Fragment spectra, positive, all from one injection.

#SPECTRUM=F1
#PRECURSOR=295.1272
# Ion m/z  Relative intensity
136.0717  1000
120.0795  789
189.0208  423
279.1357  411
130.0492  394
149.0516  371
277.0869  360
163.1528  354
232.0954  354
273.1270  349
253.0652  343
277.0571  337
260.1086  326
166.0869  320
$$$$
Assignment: Fragments with one fitting formula: 166.0869 C9H12NO2+, 130.0492 C5H8NO3+. No formula scored well. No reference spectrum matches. It comes off at 2.2 min.

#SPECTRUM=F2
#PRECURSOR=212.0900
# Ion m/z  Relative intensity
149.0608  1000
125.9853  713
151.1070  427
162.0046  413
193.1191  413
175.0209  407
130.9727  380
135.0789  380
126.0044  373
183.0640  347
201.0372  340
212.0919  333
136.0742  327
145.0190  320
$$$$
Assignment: Ion formula probably C8H15NNaO4+. Another ion of the same compound would help confirm this. Some main peaks are unassigned, so the spectrum may be mixed. It comes off at 2.2 min.

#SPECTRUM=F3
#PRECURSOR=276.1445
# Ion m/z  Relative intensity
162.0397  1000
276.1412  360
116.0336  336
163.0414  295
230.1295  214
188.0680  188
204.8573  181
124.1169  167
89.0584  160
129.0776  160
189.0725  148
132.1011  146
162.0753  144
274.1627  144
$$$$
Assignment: Fragments with one fitting formula: 116.0336 C4H6NO3+, 89.0584 C4H9O2+. No formula scored well. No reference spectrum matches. It comes off at 2.2 min.

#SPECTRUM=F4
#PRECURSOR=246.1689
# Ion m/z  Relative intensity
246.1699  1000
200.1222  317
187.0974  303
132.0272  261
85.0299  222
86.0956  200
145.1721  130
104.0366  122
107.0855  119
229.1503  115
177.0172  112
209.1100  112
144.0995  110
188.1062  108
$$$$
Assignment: Ion formula probably C12H24NO4+. It comes off at 2.2 min.

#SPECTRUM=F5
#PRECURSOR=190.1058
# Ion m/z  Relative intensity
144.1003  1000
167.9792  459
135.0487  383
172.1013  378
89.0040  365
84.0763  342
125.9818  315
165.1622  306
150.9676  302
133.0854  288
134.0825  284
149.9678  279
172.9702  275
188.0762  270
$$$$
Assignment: Ion formula probably C8H16NO4+. Some main peaks are unassigned, so the spectrum may be mixed. It comes off at 2.2 min.

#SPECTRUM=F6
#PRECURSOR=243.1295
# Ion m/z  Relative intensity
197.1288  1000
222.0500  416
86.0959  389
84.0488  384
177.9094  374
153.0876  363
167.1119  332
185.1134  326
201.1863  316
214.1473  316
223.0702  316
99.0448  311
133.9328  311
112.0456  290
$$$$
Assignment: Fragments with one fitting formula: 86.0959 C5H12N+. No formula scored well. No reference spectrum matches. It comes off at 2.2 min.

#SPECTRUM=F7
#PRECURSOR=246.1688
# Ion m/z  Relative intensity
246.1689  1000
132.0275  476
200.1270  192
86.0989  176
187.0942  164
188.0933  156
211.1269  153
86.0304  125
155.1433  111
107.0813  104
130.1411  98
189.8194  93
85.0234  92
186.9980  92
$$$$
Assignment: Ion formula probably C12H24NO4+. It comes off at 2.3 min.

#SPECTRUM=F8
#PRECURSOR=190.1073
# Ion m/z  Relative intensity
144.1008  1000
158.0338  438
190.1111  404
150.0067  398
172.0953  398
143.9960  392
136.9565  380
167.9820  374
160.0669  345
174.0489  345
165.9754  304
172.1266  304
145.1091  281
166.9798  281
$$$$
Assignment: Ion formula probably C8H16NO4+. Some main peaks are unassigned, so the spectrum may be mixed. It comes off at 2.3 min.

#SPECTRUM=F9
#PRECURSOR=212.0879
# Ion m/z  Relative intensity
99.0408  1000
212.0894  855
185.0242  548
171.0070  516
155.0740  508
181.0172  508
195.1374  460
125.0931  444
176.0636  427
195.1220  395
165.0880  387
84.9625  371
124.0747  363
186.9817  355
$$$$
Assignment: Ion formula probably C8H15NNaO4+. Another ion of the same compound would help confirm this. Some main peaks are unassigned, so the spectrum may be mixed. It comes off at 2.3 min.

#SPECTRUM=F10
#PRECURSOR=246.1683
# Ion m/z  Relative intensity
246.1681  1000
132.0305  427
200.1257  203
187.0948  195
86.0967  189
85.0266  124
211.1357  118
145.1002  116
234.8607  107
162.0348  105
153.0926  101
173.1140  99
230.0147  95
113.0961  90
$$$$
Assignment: Ion formula probably C12H24NO4+. A better scan would help confirm this. It comes off at 2.3 min.

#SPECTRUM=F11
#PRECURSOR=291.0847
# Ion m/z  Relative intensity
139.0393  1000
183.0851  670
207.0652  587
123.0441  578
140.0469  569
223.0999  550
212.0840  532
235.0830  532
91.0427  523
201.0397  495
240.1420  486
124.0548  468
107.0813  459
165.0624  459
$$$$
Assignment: Likely formula C15H14O6 ([M+H]+, ion C15H15O6+). It comes off at 2.4 min.

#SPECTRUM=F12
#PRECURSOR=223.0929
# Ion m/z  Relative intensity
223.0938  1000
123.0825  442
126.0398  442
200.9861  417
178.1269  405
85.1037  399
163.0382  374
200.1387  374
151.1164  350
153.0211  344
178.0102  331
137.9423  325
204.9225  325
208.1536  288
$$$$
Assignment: Ion formula probably C10H16NaO4+. Another ion of the same compound would help confirm this. Some main peaks are unassigned, so the spectrum may be mixed. It comes off at 2.4 min.

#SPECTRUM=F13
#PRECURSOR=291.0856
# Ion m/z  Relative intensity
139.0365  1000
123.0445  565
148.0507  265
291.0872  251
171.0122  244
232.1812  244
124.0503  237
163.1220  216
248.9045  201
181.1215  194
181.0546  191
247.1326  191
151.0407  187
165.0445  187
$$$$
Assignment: Ion formula probably C15H15O6+. Some main peaks are unassigned, so the spectrum may be mixed. It comes off at 2.4 min.

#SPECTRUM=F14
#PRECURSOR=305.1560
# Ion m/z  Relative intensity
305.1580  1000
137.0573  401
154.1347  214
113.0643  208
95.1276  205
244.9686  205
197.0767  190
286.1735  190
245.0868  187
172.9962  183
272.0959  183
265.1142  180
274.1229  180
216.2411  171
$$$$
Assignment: Ion formula probably C12H26NaO7+. Another ion of the same compound would help confirm this. Some main peaks are unassigned, so the spectrum may be mixed. It comes off at 2.4 min.

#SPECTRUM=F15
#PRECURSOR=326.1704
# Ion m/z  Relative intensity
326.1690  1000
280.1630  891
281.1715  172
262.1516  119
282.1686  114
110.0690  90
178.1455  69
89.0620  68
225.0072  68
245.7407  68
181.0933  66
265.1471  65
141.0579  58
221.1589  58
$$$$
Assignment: Ranked ion formulas (unconfirmed): C15H24N3O5+ (score 0.28, explains 47%). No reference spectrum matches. It comes off at 2.4 min.

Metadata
Organism or sample type: Homo sapiens
Mass spectrometer: maXis
Study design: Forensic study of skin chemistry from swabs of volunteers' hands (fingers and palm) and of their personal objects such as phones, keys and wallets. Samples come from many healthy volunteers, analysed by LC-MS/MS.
Method: C18 reverse phase, ESI positive, maXis Impact HD
Material: skin swab, middle finger
Clinical group: healthy
Extract: ethanol-water (1:1)
Study: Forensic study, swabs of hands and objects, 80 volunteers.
